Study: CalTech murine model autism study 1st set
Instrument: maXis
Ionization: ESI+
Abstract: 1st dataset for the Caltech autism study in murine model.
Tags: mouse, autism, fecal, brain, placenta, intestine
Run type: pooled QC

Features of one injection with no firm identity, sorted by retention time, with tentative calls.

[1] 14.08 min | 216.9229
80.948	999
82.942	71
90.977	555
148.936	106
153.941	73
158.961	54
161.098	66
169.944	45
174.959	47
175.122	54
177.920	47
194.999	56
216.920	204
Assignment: Likely salt cluster ion: C2H2O4ClNa4+. (p = 0.97)

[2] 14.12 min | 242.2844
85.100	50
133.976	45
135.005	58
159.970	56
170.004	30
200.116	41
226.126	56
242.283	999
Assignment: Best ion formula, uncertain: C16H36N+.

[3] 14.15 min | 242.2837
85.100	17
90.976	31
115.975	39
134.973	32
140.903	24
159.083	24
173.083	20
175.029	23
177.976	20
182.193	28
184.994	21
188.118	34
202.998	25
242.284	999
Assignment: Best ion formula, uncertain: C16H36N+.

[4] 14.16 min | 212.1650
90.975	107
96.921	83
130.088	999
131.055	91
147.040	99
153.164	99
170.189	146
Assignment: The ion is C12H22NO2+. A better scan would help confirm this. Much of the strong signal is not assigned to this ion.

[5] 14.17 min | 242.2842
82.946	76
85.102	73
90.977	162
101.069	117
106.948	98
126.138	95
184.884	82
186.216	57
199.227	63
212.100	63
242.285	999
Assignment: The ion is C16H36N+.

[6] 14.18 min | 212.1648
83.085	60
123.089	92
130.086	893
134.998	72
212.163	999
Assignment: Likely formula C12H21NO2 ([M+H]+, ion C12H22NO2+). (p = 0.89).
Possible structures for C12H21NO2 [M+H]+ (probability): 8% 1-cyclohexylpiperidine-4-carboxylic acid, O=C(O)C1CCN(C2CCCCC2)CC1; 4% cyclohexyl piperidine-1-carboxylate, O=C(OC1CCCCC1)N1CCCCC1; 88% none of these

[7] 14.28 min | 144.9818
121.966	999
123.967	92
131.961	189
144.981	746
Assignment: Likely inorganic or metal-containing ion. (p = 0.80)

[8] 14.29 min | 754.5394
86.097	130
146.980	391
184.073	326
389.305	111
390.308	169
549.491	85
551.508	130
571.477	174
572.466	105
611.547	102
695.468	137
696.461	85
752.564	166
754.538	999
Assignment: Peaks explained: 184.073 C5H15NO4P+, 86.097 C5H12N+. Best ion formula, uncertain: C42H77NO8P+.

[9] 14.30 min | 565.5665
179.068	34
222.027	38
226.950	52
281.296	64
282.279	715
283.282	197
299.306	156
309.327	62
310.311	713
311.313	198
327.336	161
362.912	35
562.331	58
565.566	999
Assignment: [M+H]+ of C36H72N2O2; a weak lead is N-[2-(hexadecanoylamino)ethyl]octadecanamide, CCCCCCCCCCCCCCCCCC(=O)NCCNC(=O)CCCCCCCCCCCCCCC or something close to it. A better scan would help confirm this. (p = 0.69).
Possible structures for C36H72N2O2 [M+H]+ (probability): 69% N-[2-(hexadecanoylamino)ethyl]octadecanamide, CCCCCCCCCCCCCCCCCC(=O)NCCNC(=O)CCCCCCCCCCCCCCC; 31% none of these

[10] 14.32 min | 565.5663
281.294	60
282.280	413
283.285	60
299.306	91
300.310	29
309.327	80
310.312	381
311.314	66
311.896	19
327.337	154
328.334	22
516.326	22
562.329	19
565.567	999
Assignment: The ion is C36H73N2O2+. A better scan would help confirm this.

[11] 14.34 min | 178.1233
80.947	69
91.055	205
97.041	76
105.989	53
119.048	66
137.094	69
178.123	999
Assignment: Mass differences fit C3H9N to 119.048. The ion is C11H16NO+. A better scan would help confirm this.

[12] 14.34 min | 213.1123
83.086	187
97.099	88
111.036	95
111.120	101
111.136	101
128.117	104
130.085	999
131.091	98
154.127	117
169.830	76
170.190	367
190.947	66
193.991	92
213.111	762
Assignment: Unknown.

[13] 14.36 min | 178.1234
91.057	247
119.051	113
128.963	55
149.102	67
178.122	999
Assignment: Mass differences fit C3H9N to 119.051. The ion is C11H16NO+. A better scan would help confirm this.

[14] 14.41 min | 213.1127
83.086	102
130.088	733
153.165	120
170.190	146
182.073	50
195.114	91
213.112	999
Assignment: No confident match or formula.

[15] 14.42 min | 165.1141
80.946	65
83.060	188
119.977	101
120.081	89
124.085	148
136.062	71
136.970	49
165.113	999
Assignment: Best ion formula, uncertain: C8H13N4+. A better scan would help confirm this.
